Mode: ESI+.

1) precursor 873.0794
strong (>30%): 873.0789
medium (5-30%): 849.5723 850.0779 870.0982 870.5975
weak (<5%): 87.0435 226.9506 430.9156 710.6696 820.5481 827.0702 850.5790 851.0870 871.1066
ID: Losses from the precursor: CH2O2 to 827.0702. Low-mass fragments fit 87.0435 C4H7O2+. No confident formula. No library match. Retention 9.3 min.

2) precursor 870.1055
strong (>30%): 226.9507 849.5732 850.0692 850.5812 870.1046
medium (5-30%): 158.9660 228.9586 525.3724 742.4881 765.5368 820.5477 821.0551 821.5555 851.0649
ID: No confident formula. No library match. Retention 9.3 min.

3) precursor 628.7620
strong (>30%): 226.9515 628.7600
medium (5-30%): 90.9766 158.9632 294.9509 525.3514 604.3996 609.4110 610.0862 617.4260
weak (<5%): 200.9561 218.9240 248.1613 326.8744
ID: Likely inorganic or metal-containing ion. This scan alone may not settle the call. (p = 0.73). Retention 9.4 min.

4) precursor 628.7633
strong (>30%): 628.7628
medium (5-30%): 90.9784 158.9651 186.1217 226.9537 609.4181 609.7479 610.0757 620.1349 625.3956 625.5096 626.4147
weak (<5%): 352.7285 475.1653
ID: Likely inorganic or metal-containing ion. This scan alone may not settle the call. (p = 0.62). Retention 9.4 min.

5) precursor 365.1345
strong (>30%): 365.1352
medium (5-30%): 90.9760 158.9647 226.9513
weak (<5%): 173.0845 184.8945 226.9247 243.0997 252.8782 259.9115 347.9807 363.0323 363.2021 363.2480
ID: Best ion formula, uncertain: C20H22NaO5+. This scan alone may not settle the call. Retention 9.4 min.

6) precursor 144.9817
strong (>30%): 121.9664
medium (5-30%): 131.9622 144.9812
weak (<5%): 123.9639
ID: Likely inorganic or metal-containing ion. (p = 0.80). Retention 9.5 min.

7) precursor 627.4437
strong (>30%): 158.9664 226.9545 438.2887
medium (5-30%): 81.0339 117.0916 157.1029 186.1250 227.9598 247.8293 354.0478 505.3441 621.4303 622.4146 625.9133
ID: Low-mass fragments fit 117.0916 C6H13O2+, 81.0339 C5H5O+. No confident formula. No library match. Retention 9.5 min.

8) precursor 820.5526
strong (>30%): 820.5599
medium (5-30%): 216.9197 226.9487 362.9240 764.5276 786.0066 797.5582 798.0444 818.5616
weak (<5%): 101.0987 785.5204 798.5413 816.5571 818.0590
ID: No confident formula. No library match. Retention 9.6 min.

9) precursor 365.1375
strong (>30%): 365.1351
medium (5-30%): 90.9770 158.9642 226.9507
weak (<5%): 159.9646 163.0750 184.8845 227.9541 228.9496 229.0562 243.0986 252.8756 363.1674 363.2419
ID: Best ion formula, uncertain: C20H22NaO5+. This scan alone may not settle the call. Retention 9.6 min.

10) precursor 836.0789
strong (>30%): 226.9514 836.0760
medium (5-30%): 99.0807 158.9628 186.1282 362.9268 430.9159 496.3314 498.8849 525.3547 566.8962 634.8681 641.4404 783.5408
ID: Low-mass fragments fit 99.0807 C6H11O+. No confident formula. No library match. Retention 9.6 min.

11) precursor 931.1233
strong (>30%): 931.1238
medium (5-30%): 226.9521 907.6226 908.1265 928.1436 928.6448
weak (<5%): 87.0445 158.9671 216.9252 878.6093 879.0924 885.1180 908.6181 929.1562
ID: Losses from the precursor: CH2O2 to 885.1180. Low-mass fragments fit 87.0445 C4H7O2+. No confident formula. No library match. Retention 9.6 min.

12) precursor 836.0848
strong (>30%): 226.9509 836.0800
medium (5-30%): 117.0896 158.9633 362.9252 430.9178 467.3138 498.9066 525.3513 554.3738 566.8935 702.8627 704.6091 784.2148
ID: No confident formula. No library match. Retention 9.6 min.

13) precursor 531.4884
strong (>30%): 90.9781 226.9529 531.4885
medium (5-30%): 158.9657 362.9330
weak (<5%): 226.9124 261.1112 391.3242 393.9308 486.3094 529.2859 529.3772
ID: Best ion formula, uncertain: C32H64N2NaO2+. This ion alone may not settle the call. Retention 9.7 min.

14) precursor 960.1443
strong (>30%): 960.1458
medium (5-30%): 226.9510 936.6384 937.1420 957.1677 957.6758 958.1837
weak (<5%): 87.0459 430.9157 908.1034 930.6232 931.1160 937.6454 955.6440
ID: No confident formula. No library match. Retention 9.8 min.

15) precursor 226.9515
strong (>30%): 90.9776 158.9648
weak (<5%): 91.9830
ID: Likely inorganic or metal-containing ion. (p = 0.80). Retention 9.8 min.

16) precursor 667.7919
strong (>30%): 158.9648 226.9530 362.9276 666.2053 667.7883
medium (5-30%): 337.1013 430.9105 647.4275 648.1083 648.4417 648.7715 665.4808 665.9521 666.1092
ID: Likely inorganic or metal-containing ion. (p = 0.80). Retention 9.9 min.

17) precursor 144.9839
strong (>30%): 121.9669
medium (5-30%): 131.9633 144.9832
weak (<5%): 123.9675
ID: Best ion formula, uncertain: C5H2N2NaS+. This scan alone may not settle the call. Some main peaks are unassigned, so the spectrum may be mixed. Retention 9.9 min.

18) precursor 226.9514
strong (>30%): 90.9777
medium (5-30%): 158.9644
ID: Likely inorganic or metal-containing ion. (p = 0.80). Retention 9.9 min.

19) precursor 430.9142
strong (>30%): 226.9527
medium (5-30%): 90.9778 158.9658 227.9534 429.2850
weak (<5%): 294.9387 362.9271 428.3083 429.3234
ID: Likely inorganic or metal-containing ion. (p = 0.80). Retention 9.9 min.

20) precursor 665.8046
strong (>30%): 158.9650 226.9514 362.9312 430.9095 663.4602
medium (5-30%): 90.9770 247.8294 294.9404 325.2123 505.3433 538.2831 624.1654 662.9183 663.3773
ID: Likely inorganic or metal-containing ion. (p = 0.80). Retention 9.9 min.

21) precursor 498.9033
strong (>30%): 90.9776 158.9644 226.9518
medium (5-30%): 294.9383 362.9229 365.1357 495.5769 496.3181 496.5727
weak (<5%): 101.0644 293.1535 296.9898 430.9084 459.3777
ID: Likely inorganic or metal-containing ion. (p = 0.80). Retention 9.9 min.

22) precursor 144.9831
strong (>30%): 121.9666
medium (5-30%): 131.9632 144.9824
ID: Best ion formula, uncertain: C5H2N2NaS+. This scan alone may not settle the call. Some main peaks are unassigned, so the spectrum may be mixed. Retention 10.0 min.

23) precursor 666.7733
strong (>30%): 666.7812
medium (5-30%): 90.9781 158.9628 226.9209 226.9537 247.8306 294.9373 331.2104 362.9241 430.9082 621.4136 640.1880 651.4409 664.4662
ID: Likely inorganic or metal-containing ion. (p = 0.80). Retention 10.0 min.

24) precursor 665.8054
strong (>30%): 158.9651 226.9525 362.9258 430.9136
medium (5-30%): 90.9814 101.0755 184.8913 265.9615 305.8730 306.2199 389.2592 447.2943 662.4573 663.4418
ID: Likely inorganic or metal-containing ion. (p = 0.80). Retention 10.0 min.

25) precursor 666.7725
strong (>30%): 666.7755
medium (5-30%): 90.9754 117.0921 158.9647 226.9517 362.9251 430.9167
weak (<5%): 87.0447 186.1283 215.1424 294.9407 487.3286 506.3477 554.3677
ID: Likely inorganic or metal-containing ion. (p = 0.80). Retention 10.0 min.

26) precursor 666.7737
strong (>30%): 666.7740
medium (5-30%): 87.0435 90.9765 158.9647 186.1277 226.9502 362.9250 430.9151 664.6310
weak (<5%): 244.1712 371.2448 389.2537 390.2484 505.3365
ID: Likely inorganic or metal-containing ion. (p = 0.80). Retention 10.0 min.

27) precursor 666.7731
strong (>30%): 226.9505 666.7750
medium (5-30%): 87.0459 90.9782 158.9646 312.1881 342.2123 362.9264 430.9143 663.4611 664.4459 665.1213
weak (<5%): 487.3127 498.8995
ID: Likely inorganic or metal-containing ion. (p = 0.80). Retention 10.0 min.

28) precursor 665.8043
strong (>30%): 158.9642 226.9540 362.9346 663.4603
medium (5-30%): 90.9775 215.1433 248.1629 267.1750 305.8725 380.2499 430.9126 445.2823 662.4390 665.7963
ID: Likely inorganic or metal-containing ion. This scan alone may not settle the call. (p = 0.78). Retention 10.0 min.

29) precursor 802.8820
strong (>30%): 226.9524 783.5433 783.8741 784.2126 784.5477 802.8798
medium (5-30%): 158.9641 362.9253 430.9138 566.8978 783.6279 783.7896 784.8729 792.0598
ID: Losses from the precursor: H2O to 784.8729. No confident formula. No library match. Retention 10.0 min.

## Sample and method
Species: Homo sapiens
Instrument: maXis
Study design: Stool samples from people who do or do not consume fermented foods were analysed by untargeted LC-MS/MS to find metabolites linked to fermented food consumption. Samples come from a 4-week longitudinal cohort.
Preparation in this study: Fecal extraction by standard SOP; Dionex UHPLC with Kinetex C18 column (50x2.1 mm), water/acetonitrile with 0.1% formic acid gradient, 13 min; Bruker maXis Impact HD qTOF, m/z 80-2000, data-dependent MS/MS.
Run details: material: feces
Title: Danone fermentation study
Tags: fecal, fermentation, fermented foods
